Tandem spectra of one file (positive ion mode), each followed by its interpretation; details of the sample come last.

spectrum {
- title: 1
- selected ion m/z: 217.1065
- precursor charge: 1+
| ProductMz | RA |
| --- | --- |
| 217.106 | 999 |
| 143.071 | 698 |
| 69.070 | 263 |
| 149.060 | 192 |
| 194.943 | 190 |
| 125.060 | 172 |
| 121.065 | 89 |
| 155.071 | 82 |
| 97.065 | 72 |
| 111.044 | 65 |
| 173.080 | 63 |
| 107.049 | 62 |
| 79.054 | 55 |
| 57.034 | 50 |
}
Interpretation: Likely formula C10H16O5 ([M+H]+, ion C10H17O5+). A better scan would help confirm this. (p = 0.75). RT 94 s.
Peak formulas, by exact mass: m/z 217.106 C10H17O5+ (precursor); m/z 173.080 C8H13O4+ (loss of C2H4O); m/z 155.071 C8H11O3+ (loss of C2H6O2); m/z 149.060 C9H9O2+ (loss of CH8O3); m/z 143.071 C7H11O3+ (loss of C3H6O2); m/z 125.060 C7H9O2+ (loss of C3H8O3); m/z 121.065 C8H9O+ (loss of C2H8O4); m/z 111.044 C6H7O2+; m/z 107.049 C7H7O+; m/z 97.065 C6H9O+; m/z 79.054 C6H7+; m/z 69.070 C5H9+; m/z 57.034 C3H5O+

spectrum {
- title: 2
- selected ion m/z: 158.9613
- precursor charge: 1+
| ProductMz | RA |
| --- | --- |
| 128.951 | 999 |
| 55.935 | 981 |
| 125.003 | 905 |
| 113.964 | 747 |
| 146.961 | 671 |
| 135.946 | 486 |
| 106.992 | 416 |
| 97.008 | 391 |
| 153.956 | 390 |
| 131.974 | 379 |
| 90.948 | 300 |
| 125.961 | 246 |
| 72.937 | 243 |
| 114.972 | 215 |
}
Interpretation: Likely inorganic or metal-containing ion. (p = 0.80). RT 95 s.

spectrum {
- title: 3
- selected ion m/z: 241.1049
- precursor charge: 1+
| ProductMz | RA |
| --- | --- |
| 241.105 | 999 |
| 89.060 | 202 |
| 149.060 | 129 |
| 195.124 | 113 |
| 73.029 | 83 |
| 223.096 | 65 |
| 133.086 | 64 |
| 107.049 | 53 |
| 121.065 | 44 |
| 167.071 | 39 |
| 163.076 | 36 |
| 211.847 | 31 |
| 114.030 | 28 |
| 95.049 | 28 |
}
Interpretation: Small ions: 167.071 C9H11O3+, 89.060 C4H9O2+, 73.029 C3H5O2+. Possible markers: 89.060 (polyethylene glycol unit). RT 95 s.

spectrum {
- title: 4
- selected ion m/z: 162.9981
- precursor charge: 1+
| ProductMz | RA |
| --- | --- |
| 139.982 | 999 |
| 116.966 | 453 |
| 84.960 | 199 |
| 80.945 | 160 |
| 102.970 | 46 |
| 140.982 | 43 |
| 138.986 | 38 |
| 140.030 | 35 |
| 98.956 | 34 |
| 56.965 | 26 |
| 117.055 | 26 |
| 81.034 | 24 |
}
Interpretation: Likely inorganic or metal-containing ion. A better scan would help confirm this. (p = 0.78). RT 96 s.

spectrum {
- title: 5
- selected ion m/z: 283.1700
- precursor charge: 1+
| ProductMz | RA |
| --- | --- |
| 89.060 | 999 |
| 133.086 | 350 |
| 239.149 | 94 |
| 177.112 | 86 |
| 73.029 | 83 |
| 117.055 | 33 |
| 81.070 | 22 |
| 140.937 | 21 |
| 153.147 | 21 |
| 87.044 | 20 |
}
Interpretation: Small ions: 89.060 C4H9O2+, 73.029 C3H5O2+. Possible markers: 89.060 (polyethylene glycol unit). RT 98 s.

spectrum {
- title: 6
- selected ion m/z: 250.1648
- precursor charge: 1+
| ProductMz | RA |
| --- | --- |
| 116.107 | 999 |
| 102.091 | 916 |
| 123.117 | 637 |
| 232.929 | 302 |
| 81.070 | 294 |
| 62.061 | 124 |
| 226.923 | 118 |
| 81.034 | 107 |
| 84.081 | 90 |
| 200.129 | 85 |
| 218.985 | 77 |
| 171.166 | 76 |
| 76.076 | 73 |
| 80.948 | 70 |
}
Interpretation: Ion formula probably C11H24NO5+. (p = 0.83). RT 99 s.
Peak formulas, by exact mass: m/z 200.129 C10H18NO3+ (loss of CH6O2); m/z 123.117 C9H15+; m/z 81.070 C6H9+; m/z 81.034 C5H5O+

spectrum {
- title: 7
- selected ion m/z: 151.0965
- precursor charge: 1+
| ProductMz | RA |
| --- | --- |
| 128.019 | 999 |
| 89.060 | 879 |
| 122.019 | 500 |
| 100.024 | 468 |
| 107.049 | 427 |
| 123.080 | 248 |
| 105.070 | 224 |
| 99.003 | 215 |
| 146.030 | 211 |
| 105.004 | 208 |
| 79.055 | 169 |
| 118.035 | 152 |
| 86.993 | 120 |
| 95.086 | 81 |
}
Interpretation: The ion is C6H15O4+. Some main peaks are unassigned, so the spectrum may be mixed. RT 100 s.

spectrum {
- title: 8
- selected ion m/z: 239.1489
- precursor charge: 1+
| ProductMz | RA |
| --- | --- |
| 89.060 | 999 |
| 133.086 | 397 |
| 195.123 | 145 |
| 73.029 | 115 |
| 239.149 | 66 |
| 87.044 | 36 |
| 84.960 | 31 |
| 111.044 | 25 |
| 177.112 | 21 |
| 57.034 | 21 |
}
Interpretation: [M+H]+ of C10H22O6, probably pentaethylene glycol, OCCOCCOCCOCCOCCO. (p = 0.87). RT 101 s.
Peak formulas, by exact mass: m/z 239.149 C10H23O6+ (precursor); m/z 195.123 C8H19O5+ (loss of C2H4O); m/z 133.086 C6H13O3+; m/z 89.060 C4H9O2+; m/z 73.029 C3H5O2+
Structure candidates for C10H22O6 [M+H]+, most likely first: pentaethylene glycol, OCCOCCOCCOCCOCCO: 0.87; not listed: 0.13

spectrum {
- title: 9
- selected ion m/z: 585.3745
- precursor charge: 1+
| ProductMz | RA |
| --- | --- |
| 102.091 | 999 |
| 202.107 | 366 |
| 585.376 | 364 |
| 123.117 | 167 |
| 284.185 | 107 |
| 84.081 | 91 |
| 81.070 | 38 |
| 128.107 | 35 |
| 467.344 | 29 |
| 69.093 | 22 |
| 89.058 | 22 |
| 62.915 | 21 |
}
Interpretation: Ion formula probably C30H53N2O9+. (p = 0.69). RT 102 s.
Peak formulas, by exact mass: m/z 585.376 C30H53N2O9+ (precursor); m/z 284.185 C15H26NO4+; m/z 202.107 C9H16NO4+; m/z 123.117 C9H15+; m/z 102.091 C5H12NO+; m/z 84.081 C5H10N+
Structure candidates for C30H52N2O9 [M+H]+, most likely first: CC1(C)CC(OC(=O)CCC(=O)OC2CC(C)(C)N(CCOC(=O)CCC(=O)O)C(C)(C)C2)CC(C)(C)N1CCO (in silico): 0.10; not listed: 0.90

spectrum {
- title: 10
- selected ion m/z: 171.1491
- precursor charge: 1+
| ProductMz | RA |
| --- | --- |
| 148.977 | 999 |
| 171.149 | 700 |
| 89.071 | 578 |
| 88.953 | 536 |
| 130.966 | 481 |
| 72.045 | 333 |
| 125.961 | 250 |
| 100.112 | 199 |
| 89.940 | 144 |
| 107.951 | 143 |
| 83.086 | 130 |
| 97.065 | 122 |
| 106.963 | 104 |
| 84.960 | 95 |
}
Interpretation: Likely formula C9H18N2O ([M+H]+, ion C9H19N2O+). Some main peaks are unassigned, so the spectrum may be mixed. RT 103 s.

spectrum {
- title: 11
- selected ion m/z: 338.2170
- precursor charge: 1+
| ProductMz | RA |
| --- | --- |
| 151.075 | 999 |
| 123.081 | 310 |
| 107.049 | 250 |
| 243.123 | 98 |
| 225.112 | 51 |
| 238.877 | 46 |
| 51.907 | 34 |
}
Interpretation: Ion formula probably C15H32NO7+. This ion alone may not settle the call. (p = 0.62). RT 103 s.
Peak formulas, by exact mass: m/z 243.123 C12H19O5+ (loss of C3H13NO2); m/z 225.112 C12H17O4+; m/z 151.075 C9H11O2+; m/z 123.081 C8H11O+; m/z 107.049 C7H7O+

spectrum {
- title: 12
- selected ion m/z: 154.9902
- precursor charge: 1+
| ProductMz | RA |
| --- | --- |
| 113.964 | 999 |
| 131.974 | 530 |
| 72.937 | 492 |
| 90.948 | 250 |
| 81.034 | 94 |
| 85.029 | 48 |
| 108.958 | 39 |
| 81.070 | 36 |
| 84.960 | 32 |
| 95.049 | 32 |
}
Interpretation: Likely inorganic or metal-containing ion. (p = 0.80). RT 106 s.

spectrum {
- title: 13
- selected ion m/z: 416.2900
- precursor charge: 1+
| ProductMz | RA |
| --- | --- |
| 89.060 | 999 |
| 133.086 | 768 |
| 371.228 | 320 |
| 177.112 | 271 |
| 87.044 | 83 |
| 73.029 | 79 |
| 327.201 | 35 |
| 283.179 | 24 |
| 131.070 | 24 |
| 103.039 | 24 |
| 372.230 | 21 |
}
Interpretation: Small ions: 89.060 C4H9O2+, 87.044 C4H7O2+, 73.029 C3H5O2+. Possible markers: 89.060 (polyethylene glycol unit). RT 106 s.

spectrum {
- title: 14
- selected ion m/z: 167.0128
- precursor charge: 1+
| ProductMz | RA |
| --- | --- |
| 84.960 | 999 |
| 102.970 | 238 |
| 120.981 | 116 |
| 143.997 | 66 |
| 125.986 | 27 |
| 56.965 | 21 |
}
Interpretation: Reads as calcium adduct ion (CaC5H7N2O2+). (p = 0.89). RT 107 s.

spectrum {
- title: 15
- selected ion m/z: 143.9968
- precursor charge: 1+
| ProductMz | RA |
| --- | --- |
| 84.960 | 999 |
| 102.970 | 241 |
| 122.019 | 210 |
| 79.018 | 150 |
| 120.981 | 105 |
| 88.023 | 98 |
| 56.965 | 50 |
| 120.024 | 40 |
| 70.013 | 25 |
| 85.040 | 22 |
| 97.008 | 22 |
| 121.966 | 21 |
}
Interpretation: Likely inorganic or metal-containing ion. A better scan would help confirm this. (p = 0.75). RT 107 s.

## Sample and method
Source given for the study: environmental samples
MS platform: Q Exactive
Study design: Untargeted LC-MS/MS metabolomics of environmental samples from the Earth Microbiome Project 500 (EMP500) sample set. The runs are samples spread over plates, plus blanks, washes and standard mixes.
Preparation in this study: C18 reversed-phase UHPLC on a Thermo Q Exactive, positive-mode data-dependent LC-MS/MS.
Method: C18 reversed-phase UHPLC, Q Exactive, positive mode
Project: EMP 500 Metabolomics
